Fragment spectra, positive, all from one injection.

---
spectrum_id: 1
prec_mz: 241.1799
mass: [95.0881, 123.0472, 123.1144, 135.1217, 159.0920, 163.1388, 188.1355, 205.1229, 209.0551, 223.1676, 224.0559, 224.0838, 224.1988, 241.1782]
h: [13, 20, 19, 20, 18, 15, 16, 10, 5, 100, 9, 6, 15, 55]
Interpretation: Ion formula probably C14H25O3+. This scan alone may not settle the call. RT = 4.8 min

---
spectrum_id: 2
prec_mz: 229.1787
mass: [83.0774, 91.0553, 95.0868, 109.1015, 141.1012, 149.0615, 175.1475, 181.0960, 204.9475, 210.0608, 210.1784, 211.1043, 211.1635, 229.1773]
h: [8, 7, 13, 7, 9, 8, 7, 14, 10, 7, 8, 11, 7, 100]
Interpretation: Losses from the precursor: 3 H2O to 175.1475. Ion formula probably C13H25O3+. This scan alone may not settle the call. RT = 4.8 min

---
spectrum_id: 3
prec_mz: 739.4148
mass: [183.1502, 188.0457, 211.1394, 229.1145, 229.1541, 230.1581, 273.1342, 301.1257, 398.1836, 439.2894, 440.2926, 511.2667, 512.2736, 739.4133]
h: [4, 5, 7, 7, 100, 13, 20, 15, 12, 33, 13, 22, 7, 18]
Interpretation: Main product ions: 188.0457 C9H6N3O2+, 183.1502 C10H19N2O+. Ion C37H55N8O8+, likely [M+H]+ of C37H54N8O8; structure open. Estimated probability 0.79. RT = 4.8 min

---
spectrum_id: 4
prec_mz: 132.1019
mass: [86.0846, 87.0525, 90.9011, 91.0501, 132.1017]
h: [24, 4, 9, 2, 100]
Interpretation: Ion formula probably C6H14NO2+. RT = 4.8 min

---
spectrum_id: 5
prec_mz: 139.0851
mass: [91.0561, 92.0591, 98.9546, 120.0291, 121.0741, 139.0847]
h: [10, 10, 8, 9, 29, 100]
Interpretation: Losses from the precursor: H2O to 121.0741. Ion formula C7H11N2O+; adduct and structure open. This scan alone may not settle the call. RT = 4.8 min

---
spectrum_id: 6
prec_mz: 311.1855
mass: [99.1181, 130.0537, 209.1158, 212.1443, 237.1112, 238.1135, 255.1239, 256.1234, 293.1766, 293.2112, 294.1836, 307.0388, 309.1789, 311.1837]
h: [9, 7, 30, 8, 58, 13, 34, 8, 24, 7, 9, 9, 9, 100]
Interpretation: Losses from the precursor: H2O to 293.1766, C4H8 to 255.1239. Ion formula probably C17H27O5+. This scan alone may not settle the call. Estimated probability 0.77. RT = 4.9 min

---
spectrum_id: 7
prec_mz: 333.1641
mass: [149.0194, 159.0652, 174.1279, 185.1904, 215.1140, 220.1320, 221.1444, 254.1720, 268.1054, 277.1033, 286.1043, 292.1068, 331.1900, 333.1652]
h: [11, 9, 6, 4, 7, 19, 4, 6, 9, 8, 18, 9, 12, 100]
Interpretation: Losses from the precursor: C4H8 to 277.1033. Ion formula probably C17H26NaO5+. This ion alone may not settle the call. RT = 4.9 min

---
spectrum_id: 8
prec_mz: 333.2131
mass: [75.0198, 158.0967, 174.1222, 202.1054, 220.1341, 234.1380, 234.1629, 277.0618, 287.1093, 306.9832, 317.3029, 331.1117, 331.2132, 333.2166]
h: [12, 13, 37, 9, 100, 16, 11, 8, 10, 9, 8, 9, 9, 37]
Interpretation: Ion formula probably C19H29N2O3+. This scan alone may not settle the call. Estimated probability 0.84. RT = 4.9 min

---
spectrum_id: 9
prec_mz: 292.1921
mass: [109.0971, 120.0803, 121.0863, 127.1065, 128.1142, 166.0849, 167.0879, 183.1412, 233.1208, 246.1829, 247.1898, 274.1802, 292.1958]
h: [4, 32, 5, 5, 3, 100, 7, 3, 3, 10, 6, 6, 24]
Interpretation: Fragments: 274.1802 C17H24NO2+, 246.1829 C16H24NO+, 166.0849 C9H12NO2+, 120.0803 C8H10N+. [M+H]+ of C17H25NO3; best candidate, uncertain: Phe-C8:0, CCCCCCCC(=O)NC(Cc1ccccc1)C(=O)O. Class: Carboxylic acids and derivatives. Estimated probability 0.54. RT = 5.0 min.
Candidates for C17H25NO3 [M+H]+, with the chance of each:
- Phe-C8:0, CCCCCCCC(=O)NC(Cc1ccccc1)C(=O)O: 0.54
- not listed: 0.46

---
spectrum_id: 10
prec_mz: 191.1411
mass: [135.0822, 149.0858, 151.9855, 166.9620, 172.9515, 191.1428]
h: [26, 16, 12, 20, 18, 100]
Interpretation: Ion formula probably C13H19O+. This scan alone may not settle the call. RT = 5.1 min

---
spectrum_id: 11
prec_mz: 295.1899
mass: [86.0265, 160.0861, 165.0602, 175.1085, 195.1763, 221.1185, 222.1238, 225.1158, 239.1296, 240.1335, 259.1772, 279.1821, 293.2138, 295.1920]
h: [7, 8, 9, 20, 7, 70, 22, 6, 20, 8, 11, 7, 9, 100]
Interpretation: Losses from the precursor: C4H8 to 239.1296. Ion C17H27O4+, likely [M+H]+ of C17H26O4; structure open. This scan alone may not settle the call. Estimated probability 0.81. RT = 5.2 min

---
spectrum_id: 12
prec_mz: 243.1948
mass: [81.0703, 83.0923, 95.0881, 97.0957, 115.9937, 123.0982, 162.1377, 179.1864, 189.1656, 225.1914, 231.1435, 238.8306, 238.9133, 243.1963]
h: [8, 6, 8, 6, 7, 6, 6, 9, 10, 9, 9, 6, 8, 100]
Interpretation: Ion formula probably C14H27O3+. This scan alone may not settle the call. RT = 5.2 min

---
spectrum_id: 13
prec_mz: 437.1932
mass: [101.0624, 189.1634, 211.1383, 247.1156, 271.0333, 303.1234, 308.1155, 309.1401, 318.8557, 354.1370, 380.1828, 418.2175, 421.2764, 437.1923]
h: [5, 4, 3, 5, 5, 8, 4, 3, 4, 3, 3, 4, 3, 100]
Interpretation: Ion formula probably C24H30NaO6+. This ion alone may not settle the call. RT = 5.2 min

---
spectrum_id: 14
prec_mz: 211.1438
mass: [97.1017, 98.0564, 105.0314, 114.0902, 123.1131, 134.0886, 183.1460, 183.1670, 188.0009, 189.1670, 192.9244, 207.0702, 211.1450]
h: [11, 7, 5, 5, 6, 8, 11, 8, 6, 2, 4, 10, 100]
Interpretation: Ion formula C11H19N2O2+; adduct and structure open. This scan alone may not settle the call. RT = 5.3 min

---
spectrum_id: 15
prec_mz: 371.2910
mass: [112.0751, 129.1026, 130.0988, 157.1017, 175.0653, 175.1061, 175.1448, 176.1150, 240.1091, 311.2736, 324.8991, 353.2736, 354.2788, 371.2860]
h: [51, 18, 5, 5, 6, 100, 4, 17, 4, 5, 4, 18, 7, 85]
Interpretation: Ion formula probably C20H39N2O4+. This scan alone may not settle the call. Estimated probability 0.81. RT = 5.3 min

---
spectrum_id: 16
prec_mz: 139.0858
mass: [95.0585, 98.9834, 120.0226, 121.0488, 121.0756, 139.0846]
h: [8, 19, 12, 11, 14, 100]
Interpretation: Losses from the precursor: H2O to 121.0756. Fragment formulas: 121.0756 C7H9N2+, 95.0585 C5H7N2+. Ion formula probably C7H11N2O+. RT = 5.4 min

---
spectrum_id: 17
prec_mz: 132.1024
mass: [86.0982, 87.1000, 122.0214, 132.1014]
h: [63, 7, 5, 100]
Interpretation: Losses from the precursor: CH2O2 to 86.0982. Ion C6H14NO2+, likely [M+H]+ of C6H13NO2; structure open. Class: Carboxylic acids and derivatives. Estimated probability 0.82. RT = 5.4 min

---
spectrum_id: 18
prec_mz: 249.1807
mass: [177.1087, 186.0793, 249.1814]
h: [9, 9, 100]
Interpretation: Ion formula probably C14H26NaO2+. This ion alone may not settle the call. RT = 5.5 min

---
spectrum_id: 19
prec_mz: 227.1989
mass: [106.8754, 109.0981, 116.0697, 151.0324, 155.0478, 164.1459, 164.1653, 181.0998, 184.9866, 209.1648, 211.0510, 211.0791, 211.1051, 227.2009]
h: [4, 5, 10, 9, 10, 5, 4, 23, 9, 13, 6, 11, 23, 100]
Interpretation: Ion formula probably C14H27O2+. This scan alone may not settle the call. RT = 5.5 min

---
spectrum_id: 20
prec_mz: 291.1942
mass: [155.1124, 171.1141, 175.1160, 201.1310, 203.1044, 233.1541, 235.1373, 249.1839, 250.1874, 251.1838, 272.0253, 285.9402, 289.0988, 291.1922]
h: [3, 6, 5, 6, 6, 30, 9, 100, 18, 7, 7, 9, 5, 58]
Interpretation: Losses from the precursor: C2H2O to 249.1839. Ion formula C18H27O3+; adduct and structure open. This scan alone may not settle the call. Estimated probability 0.92. RT = 5.7 min.
Candidates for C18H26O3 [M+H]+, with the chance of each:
- Octinoxate, CCCCC(CC)COC(=O)C=Cc1ccc(OC)cc1: 0.12
- COc1cc(C)c(OC(C)=O)c2c1C(C)CCC2C(C)C: 0.03
- not listed: 0.85

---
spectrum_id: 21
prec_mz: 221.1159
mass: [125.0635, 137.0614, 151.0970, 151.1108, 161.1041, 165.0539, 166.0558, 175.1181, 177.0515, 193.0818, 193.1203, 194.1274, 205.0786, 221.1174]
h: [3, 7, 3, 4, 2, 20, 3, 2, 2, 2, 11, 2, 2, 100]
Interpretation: Losses from the precursor: CO to 193.1203, C4H8 to 165.0539. Ion formula C13H17O3+; adduct and structure open. This scan alone may not settle the call. Estimated probability 0.98. RT = 5.7 min

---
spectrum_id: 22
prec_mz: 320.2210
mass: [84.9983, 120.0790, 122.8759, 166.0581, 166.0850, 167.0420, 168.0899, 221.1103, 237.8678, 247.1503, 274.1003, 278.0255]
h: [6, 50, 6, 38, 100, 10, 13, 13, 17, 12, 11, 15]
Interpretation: Assigned ions: 166.0850 C9H12NO2+, 120.0790 C8H10N+. [M+H]+ of C19H29NO3; probably Phe-C10:0, CCCCCCCCCC(=O)NC(Cc1ccccc1)C(=O)O or a near isomer. Class: Carboxylic acids and derivatives. Estimated probability 0.79. RT = 5.7 min.
Candidates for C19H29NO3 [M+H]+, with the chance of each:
- Phe-C10:0, CCCCCCCCCC(=O)NC(Cc1ccccc1)C(=O)O: 0.39
- 2-(3,7-dimethyloctanoylamino)-3-phenylpropanoic acid, CC(C)CCCC(C)CC(=O)NC(Cc1ccccc1)C(=O)O: 0.20
- not listed: 0.41

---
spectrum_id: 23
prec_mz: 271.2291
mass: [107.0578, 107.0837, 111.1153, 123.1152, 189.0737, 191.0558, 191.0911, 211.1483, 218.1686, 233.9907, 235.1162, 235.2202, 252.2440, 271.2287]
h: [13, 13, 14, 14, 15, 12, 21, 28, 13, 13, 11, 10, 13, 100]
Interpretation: Ion formula probably C16H31O3+. This scan alone may not settle the call. RT = 5.8 min

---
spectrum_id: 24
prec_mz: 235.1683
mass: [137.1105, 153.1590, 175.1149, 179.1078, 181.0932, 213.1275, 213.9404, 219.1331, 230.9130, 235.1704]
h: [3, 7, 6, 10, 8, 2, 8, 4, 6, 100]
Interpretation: Losses from the precursor: C4H8 to 179.1078. Ion formula probably C15H23O2+. RT = 5.9 min

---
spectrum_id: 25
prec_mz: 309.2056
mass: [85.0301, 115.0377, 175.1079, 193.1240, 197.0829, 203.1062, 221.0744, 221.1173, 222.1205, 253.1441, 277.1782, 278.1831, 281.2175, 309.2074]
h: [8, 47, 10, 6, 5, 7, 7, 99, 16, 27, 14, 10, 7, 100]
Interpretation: Losses from the precursor: CH4O to 277.1782, C4H8 to 253.1441. Assigned ions: 221.1173 C13H17O3+, 115.0377 C5H7O3+. Ion formula probably C18H29O4+. Estimated probability 0.58. RT = 5.9 min.
Candidates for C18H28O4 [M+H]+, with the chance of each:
- methyl 2,4-dibutoxy-5-ethylbenzoate, CCCCOc1cc(OCCCC)c(C(=O)OC)cc1CC: 0.19
- not listed: 0.81

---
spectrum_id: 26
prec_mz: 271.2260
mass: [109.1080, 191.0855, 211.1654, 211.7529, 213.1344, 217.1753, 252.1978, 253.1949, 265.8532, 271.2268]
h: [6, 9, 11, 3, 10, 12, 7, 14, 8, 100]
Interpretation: Ion formula probably C16H31O3+. This scan alone may not settle the call. RT = 5.9 min

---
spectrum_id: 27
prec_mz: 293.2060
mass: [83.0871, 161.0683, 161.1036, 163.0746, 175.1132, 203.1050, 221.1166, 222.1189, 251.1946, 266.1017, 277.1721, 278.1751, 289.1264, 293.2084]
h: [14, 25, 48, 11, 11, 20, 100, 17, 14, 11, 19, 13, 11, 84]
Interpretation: Losses from the precursor: C2H2O to 251.1946. Ion formula probably C16H30NaO3+. This ion alone may not settle the call. RT = 6.0 min

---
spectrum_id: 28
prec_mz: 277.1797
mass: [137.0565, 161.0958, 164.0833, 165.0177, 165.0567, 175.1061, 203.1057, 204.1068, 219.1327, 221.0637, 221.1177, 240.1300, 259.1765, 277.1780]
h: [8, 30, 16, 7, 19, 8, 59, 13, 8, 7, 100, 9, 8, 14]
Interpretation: Losses from the precursor: C4H8 to 221.1177. Assigned ions: 221.1177 C13H17O3+, 203.1057 C13H15O2+, 161.0958 C11H13O+. Ion C17H25O3+, likely [M+H]+ of C17H24O3; structure open. Estimated probability 0.73. RT = 6.0 min

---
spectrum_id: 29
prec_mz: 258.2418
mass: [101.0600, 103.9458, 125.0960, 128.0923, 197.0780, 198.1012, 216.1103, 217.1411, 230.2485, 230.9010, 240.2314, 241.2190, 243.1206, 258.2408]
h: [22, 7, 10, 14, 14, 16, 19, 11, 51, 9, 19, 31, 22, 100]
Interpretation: Losses from the precursor: H2O to 240.2314, CO to 230.2485. Fragment formulas: 240.2314 C15H30NO+, 230.2485 C14H32NO+, 125.0960 C8H13O+, 101.0600 C5H9O2+. Ion formula probably C15H32NO2+. RT = 6.0 min

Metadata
Source: Staphylococcus epidermidis
MS platform: maXis
Study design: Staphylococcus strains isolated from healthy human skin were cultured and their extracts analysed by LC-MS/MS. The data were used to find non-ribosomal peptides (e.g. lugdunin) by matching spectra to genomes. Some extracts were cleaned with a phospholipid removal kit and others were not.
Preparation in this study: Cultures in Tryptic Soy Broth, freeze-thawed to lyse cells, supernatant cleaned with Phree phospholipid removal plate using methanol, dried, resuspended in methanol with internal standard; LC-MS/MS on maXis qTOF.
Sample: setting: healthy human skin isolate; extract: methanol; material: bacterial culture supernatant extract; medium: Tryptic Soy Broth
Data set: Staphylococcus healthy skin isolates
Repository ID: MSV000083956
